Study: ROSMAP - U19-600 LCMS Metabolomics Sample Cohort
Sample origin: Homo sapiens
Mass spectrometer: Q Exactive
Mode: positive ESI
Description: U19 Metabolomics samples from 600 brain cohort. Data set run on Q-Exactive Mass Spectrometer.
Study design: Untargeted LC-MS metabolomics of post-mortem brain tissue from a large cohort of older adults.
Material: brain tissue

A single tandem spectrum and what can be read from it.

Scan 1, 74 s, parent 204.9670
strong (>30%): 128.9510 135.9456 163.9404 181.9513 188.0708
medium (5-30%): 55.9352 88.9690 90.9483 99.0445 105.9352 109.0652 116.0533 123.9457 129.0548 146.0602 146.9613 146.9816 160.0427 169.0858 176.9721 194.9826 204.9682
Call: Likely inorganic or metal-containing ion.
